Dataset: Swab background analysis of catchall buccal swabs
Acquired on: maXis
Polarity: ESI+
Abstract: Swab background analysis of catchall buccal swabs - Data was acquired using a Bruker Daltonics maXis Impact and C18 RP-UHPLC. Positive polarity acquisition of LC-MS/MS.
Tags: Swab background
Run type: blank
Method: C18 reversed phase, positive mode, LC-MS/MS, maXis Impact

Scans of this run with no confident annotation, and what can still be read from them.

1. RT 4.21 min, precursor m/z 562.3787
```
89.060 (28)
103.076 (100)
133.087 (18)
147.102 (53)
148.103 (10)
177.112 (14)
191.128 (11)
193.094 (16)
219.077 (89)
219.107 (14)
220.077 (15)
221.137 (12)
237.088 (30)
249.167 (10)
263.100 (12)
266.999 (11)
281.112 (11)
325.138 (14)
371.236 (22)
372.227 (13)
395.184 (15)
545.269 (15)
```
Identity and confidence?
C25H56NO12+; most likely C25H52O12 as [M+NH4]+. No structure assigned. A better scan would help confirm this. Estimated probability 0.92.
Peak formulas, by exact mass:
  89.060 C4H9O2+
  103.076 C5H11O2+
  133.087 C6H13O3+
  177.112 C8H17O4+
  191.128 C9H19O4+
  221.137 C10H21O5+
  249.167 C12H25O5+
  372.227 C15H34NO9+

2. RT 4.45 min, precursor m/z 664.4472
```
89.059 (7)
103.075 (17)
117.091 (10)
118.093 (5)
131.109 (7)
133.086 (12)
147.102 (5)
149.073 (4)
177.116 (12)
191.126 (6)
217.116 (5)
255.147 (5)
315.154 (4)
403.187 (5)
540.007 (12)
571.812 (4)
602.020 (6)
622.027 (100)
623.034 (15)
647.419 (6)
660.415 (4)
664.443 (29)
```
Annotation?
Low-mass fragments fit 131.109 C7H15O2+, 89.059 C4H9O2+. No confident formula. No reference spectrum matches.

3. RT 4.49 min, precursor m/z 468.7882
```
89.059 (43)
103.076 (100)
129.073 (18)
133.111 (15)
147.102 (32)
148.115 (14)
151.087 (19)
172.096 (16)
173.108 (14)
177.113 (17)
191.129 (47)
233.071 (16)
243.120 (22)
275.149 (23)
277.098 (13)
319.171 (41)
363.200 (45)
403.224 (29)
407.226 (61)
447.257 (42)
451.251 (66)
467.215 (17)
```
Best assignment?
Low-mass fragments fit 89.059 C4H9O2+. No confident formula. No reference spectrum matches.

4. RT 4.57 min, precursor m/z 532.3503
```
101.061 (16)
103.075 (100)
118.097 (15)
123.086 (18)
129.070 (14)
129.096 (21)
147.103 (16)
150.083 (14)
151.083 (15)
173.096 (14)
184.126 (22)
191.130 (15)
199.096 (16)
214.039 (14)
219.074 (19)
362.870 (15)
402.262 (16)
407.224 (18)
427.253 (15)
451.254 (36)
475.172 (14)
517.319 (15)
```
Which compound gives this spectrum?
Low-mass fragments fit 118.097 C4H12N3O+. Ranked ion formulas (unconfirmed): C27H50NO9+ (81% of fragment height). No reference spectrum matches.

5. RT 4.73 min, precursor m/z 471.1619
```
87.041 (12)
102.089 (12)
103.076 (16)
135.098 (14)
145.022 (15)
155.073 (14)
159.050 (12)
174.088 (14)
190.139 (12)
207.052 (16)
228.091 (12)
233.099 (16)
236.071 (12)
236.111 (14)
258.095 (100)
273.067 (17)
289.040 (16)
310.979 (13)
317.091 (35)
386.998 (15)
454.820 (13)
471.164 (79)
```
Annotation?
Best ion formula, uncertain: C20H32KO10+. Another ion of the same compound would help confirm this.

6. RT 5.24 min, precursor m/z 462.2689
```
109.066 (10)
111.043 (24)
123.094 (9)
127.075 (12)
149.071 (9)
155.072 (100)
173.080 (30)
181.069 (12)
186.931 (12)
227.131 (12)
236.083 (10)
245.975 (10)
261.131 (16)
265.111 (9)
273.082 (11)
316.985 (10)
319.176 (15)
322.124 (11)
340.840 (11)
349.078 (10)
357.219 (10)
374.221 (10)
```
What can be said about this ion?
Ranked ion formulas (unconfirmed): C22H40NO9+ (75% of fragment height). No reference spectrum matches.

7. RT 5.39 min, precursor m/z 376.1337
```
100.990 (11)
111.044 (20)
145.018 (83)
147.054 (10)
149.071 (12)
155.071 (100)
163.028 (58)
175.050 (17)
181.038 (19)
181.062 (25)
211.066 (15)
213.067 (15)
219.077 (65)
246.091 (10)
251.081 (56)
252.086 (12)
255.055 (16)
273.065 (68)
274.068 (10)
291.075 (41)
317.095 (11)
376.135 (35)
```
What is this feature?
Ranked ion formulas (unconfirmed): C19H23NO5P+ (97% of fragment height). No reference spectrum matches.

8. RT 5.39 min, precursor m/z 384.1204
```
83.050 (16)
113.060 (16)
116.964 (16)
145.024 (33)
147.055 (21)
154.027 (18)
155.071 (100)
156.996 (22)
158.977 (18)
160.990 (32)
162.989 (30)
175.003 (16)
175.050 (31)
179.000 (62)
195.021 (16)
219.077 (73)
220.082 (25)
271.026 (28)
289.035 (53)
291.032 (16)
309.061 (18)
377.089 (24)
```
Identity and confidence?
Ranked ion formulas (unconfirmed): C16H22N3O6S+ (90% of fragment height). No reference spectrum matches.

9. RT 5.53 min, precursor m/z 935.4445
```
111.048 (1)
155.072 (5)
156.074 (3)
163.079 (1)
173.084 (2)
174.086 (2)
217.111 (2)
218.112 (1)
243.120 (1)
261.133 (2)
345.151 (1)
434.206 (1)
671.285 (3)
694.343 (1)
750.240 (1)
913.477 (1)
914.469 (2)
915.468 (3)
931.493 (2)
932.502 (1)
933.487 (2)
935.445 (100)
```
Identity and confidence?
Low-mass fragments fit 174.086 C6H12N3O3+. No confident formula. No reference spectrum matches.

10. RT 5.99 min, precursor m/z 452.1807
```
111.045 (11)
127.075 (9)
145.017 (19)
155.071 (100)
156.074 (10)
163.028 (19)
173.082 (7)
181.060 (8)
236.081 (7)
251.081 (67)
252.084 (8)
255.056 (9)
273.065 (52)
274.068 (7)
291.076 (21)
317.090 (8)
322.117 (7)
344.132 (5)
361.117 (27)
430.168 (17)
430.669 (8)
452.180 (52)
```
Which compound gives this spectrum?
Neutral losses: C3H9NO2 to 361.117. Ranked ion formulas (unconfirmed): C24H26N3O6+ (84% of fragment height). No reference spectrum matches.

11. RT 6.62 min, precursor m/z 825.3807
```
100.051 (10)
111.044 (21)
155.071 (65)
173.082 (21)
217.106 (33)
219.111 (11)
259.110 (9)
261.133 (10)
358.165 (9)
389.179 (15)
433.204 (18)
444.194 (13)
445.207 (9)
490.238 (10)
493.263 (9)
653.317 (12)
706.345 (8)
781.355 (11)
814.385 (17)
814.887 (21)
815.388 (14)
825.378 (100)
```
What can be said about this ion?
No confident formula. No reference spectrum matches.

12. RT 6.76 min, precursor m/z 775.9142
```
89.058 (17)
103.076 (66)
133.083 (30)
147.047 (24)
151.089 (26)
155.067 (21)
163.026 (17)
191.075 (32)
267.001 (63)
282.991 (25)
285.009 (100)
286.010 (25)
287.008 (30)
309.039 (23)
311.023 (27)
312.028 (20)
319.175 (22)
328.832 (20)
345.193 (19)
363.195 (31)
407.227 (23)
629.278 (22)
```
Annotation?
Low-mass fragments fit 89.058 C4H9O2+. No confident formula. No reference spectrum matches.

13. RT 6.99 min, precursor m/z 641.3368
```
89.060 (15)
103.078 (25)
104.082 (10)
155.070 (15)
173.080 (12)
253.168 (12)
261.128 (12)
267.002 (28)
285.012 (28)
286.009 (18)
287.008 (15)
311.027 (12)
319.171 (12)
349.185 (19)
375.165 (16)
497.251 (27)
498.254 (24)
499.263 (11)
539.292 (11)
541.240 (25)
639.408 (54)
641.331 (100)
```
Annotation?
Low-mass fragments fit 89.060 C4H9O2+. No confident formula. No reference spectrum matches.

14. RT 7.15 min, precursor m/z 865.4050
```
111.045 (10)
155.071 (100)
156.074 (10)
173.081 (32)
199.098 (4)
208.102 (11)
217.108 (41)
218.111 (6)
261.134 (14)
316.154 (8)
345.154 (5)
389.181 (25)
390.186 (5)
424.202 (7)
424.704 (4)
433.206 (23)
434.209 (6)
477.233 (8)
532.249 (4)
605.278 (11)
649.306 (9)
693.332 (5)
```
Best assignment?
C40H65O20+; most likely C40H64O20 as [M+H]+. No structure assigned. Estimated probability 0.77.
Peak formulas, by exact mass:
  111.045 C6H7O2+
  155.071 C8H11O3+
  173.081 C8H13O4+
  199.098 C10H15O4+
  217.108 C10H17O5+
  261.134 C12H21O6+
  345.154 C16H25O8+
  389.181 C18H29O9+
  477.233 C22H37O11+
  605.278 C28H45O14+
  649.306 C30H49O15+
  693.332 C32H53O16+
Chance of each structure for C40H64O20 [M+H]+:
  O=C1CCCCC(=O)OCCOCCOC(=O)CCCCC(=O)OCCOCCOC(=O)CCCCC(=O)OCCOCCOC(=O)CCCCC(=O)OCCOCCO1 (in silico) 0.20
  not listed 0.80

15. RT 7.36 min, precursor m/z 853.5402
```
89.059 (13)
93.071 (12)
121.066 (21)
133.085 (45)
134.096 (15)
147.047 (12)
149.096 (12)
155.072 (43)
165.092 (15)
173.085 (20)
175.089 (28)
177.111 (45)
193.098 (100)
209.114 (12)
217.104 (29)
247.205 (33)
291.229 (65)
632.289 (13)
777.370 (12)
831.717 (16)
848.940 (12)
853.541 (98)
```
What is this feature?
Low-mass fragments fit 93.071 C7H9+, 89.059 C4H9O2+. No confident formula. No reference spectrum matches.

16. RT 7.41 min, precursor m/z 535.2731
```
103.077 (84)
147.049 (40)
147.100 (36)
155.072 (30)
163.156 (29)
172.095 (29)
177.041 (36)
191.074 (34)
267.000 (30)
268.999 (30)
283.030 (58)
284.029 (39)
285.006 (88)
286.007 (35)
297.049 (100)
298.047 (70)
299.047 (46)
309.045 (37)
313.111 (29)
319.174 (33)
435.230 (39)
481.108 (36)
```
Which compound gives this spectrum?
Low-mass fragments fit 163.156 C6H19N4O+. No confident formula. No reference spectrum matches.

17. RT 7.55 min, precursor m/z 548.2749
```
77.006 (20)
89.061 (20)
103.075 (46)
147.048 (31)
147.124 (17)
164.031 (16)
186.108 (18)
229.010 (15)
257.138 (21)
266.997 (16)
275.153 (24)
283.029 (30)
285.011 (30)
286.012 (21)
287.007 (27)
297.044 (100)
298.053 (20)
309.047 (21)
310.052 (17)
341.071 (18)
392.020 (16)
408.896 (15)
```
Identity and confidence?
Low-mass fragments fit 147.124 C5H15N4O+, 89.061 C4H9O2+. No confident formula. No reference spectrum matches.

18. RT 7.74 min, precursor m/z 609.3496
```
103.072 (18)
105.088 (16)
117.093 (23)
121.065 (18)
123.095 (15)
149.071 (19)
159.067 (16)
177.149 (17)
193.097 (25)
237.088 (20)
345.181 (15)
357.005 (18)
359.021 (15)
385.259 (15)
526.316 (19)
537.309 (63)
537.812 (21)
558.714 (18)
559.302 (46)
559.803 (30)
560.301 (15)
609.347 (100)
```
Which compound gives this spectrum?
Low-mass fragments fit 117.093 C6H13O2+. No confident formula. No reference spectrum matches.

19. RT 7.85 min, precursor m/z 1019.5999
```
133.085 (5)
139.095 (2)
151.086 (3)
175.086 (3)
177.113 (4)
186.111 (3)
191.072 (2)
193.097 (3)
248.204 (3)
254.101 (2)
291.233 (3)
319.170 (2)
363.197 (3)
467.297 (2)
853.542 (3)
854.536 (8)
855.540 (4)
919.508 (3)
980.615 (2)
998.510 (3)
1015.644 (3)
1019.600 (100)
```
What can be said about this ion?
No confident formula. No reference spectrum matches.

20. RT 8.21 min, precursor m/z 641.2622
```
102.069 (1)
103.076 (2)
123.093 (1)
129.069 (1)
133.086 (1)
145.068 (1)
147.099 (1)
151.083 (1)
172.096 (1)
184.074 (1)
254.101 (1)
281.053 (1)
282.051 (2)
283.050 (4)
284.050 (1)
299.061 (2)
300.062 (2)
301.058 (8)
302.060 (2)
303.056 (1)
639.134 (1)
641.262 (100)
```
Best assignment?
Low-mass fragments fit 123.093 C7H11N2+. No confident formula. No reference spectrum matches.

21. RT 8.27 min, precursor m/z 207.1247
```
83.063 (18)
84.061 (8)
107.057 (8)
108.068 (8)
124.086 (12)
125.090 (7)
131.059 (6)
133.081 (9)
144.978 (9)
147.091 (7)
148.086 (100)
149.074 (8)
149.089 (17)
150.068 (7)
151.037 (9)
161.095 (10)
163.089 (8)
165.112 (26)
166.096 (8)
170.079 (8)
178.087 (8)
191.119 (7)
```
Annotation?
Ranked ion formulas (unconfirmed): C10H15N4O+ (51% of fragment height). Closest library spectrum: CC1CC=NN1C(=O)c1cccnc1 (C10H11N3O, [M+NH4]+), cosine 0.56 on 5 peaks; too weak to name it.

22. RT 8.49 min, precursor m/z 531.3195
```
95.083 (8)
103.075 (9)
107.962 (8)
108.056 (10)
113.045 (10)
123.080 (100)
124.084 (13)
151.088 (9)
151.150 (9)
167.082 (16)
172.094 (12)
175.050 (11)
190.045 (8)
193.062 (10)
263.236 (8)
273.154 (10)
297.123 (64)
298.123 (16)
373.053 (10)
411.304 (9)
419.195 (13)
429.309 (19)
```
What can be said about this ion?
Low-mass fragments fit 151.150 C11H19+. No confident formula. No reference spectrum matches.
